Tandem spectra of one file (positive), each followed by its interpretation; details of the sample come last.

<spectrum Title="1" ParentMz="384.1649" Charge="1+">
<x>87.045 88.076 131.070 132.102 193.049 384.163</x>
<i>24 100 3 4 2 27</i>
<ann>"C4H7O2+" "C4H10NO+" "" "C6H14NO2+" "" "C18H26NO8+ precursor"</ann>
</spectrum>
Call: Tentative composition C18H26NO8+. (p = 0.79). Observed at 196 s.

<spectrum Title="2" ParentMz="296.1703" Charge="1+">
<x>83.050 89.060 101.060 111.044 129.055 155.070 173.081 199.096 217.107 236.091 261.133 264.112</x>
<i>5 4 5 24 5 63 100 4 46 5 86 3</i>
<ann>"C5H7O+" "C4H9O2+" "C5H9O2+" "C6H7O2+" "C6H9O3+" "C8H11O3+" "" "C10H15O4+ loss of C2H11NO3" "C10H17O5+ loss of C2H9NO2" "" "C12H21O6+ loss of H2O + NH3" ""</ann>
</spectrum>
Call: Ion formula C12H26NO7+; adduct and structure open. (p = 0.99). Observed at 195 s.

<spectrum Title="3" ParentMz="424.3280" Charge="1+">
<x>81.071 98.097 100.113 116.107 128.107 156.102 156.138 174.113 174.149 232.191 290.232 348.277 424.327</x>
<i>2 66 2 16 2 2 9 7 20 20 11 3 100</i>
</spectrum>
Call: Fragments with one fitting formula: 174.113 C8H16NO3+, 116.107 C6H14NO+, 98.097 C6H12N+. Observed at 217 s.

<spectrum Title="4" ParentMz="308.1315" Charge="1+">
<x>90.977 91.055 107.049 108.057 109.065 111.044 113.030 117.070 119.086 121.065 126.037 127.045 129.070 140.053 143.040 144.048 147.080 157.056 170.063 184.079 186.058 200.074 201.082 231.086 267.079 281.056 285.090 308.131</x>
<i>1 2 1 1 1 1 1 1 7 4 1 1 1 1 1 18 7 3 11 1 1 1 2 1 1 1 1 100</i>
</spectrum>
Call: Tentative formulas, best first: C16H22NO3S+ 0.88. Top candidate: [M+H]+ of C16H21NO3S. Assuming C16H22NO3S+: assigned ions: 200.074 C9H14NO2S+, 184.079 C9H14NOS+, 170.063 C8H12NOS+, 147.080 C10H11O+, 144.048 C6H10NOS+, 140.053 C7H10NS+, 126.037 C6H8NS+, 121.065 C8H9O+, 119.086 C9H11+, 111.044 C6H7O2+, 107.049 C7H7O+, 91.055 C7H7+. Observed at 208 s.

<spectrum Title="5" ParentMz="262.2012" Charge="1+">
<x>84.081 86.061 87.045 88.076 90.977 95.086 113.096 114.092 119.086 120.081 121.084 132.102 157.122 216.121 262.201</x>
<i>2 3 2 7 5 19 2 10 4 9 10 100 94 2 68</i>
<ann>"" "" "" "C4H10NO+" "" "C7H11+" "" "C6H12NO+" "C9H11+" "C8H10N+" "" "C6H14NO2+ from *CCN(CCO)CCO" "C9H17O2+ from *CCOC(=O)CCCCCC" "" "C13H28NO4+ precursor"</ann>
</spectrum>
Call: [M+H]+ of C13H27NO4, probably 2-[bis(2-hydroxyethyl)amino]ethyl heptanoate, CCCCCCC(=O)OCCN(CCO)CCO. Likely class: Fatty Acyls. (p = 0.71). Observed at 208 s.
Structure candidates for C13H27NO4 [M+H]+, most likely first: 2-[bis(2-hydroxyethyl)amino]ethyl heptanoate, CCCCCCC(=O)OCCN(CCO)CCO: 71%; other: 29%

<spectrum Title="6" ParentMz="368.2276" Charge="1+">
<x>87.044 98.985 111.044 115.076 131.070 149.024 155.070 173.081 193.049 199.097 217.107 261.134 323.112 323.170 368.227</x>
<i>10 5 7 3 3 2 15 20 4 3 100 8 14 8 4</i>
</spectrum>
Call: Fragments with one fitting formula: 111.044 C6H7O2+, 87.044 C4H7O2+. Tentative formulas, best first: C16H34NO8+ 0.21. Observed at 207 s.

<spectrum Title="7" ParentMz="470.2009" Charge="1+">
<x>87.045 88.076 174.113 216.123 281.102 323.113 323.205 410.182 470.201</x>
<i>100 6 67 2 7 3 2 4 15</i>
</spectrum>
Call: Fragments with one fitting formula: 88.076 C4H10NO+, 87.045 C4H7O2+. Observed at 215 s.

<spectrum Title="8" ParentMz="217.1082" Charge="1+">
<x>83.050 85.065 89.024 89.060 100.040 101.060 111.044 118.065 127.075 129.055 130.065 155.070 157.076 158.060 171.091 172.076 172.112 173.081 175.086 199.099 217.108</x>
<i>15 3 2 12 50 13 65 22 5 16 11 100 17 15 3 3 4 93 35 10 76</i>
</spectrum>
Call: Mass differences fit H2O to 199.099. Fragments with one fitting formula: 157.076 C10H9N2+, 130.065 C9H8N+, 129.055 C6H9O3+, 118.065 C8H8N+, 111.044 C6H7O2+, 101.060 C5H9O2+, 89.060 C4H9O2+, 83.050 C5H7O+. Observed at 226 s.

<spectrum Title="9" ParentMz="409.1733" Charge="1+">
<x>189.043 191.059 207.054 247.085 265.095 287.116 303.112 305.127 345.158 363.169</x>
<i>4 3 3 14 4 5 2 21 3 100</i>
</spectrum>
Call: Mass differences fit CH2O2 to 363.169. Tentative formulas, best first: C21H26N2NaO5+ 0.39. Observed at 214 s.

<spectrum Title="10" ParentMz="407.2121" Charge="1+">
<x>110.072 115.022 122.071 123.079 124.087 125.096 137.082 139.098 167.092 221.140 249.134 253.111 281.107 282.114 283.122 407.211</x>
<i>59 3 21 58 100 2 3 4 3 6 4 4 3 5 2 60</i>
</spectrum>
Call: Fragments with one fitting formula: 124.087 C6H10N3+, 122.071 C6H8N3+, 110.072 C5H8N3+. Commonly read as 110.072 (histidine immonium), though other structures fit. Observed at 197 s.

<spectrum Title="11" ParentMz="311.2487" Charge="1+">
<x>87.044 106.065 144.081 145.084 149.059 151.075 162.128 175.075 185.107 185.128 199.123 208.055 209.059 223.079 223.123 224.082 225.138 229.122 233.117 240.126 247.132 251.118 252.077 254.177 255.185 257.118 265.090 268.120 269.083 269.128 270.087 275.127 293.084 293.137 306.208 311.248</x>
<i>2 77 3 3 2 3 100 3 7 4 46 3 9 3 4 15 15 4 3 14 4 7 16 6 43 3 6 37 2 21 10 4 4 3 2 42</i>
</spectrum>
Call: Fragments with one fitting formula: 162.128 C11H16N+, 106.065 C7H8N+. Tentative formulas, best first: C21H31N2+ 0.43. Observed at 224 s.

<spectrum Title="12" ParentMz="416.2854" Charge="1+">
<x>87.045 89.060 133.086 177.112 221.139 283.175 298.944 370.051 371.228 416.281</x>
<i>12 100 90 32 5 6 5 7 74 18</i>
<ann>"C4H7O2+" "C4H9O2+" "C6H13O3+" "C8H17O4+" "C10H21O5+" "C12H27O7+" "" "" "C16H35O9+ loss of C2H7N" ""</ann>
</spectrum>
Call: Ion C18H42NO9+, likely [M+NH4]+ of C18H38O9; structure open. Likely class: Organooxygen compounds. (p = 0.83). Observed at 185 s.
Structure candidates for C18H38O9 [M+NH4]+, most likely first: 3,6,9,12,15,18,21,24-octaoxahexacosan-1-ol, CCOCCOCCOCCOCCOCCOCCOCCOCCO: 24%; other: 76%

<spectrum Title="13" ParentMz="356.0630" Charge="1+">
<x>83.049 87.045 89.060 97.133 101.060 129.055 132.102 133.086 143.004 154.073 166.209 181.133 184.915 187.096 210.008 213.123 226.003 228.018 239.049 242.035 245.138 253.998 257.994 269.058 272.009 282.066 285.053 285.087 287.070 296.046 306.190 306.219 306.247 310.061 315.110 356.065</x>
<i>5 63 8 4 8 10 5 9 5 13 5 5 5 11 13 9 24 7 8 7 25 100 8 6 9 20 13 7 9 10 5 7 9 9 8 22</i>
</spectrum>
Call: Fragments with one fitting formula: 129.055 C6H9O3+, 101.060 C5H9O2+, 89.060 C4H9O2+, 87.045 C4H7O2+, 83.049 C5H7O+. Observed at 205 s.

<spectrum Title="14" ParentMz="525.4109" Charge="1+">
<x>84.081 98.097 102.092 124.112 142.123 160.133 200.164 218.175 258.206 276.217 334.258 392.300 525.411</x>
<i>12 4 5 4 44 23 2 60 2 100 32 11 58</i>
<ann>"C5H10N+" "C6H12N+" "C5H12NO+" "" "C8H16NO+" "C8H18NO2+" "" "C11H24NO3+" "" "C14H30NO4+" "C17H36NO5+" "C20H42NO6+" "C26H57N2O8+ precursor"</ann>
</spectrum>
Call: Ion C26H57N2O8+, likely [M+H]+ of C26H56N2O8; structure open. Likely class: Organooxygen compounds. (p = 0.80). Observed at 187 s.
Structure candidates for C26H56N2O8 [M+H]+, most likely first: CC(O)COC(C)CN(CCN(CC(C)OCC(C)O)CC(C)OCC(C)O)CC(C)OCC(C)O: 48%; CC(CO)OCC(C)N(CCN(CC(C)OC(C)CO)C(C)COC(C)CO)CC(C)OC(C)CO: 4%; other: 48%

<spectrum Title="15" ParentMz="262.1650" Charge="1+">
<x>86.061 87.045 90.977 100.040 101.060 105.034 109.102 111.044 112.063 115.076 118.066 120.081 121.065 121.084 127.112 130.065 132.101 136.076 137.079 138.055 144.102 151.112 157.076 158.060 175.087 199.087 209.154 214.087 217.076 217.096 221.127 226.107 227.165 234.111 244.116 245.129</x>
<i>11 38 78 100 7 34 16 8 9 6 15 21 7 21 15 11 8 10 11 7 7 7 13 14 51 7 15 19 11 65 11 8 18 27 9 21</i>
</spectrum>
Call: Tentative composition C12H24NO5+. This spectrum alone may not be enough to confirm it. Observed at 225 s.

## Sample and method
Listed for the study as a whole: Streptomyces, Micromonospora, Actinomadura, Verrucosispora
Acquired on: Q Exactive
This injection: strain: PTE-011; medium: medium A1; material: bacterial culture crude extract; extract: ethyl acetate; method: Q Exactive, C18, positive mode; time: 7 days
Project: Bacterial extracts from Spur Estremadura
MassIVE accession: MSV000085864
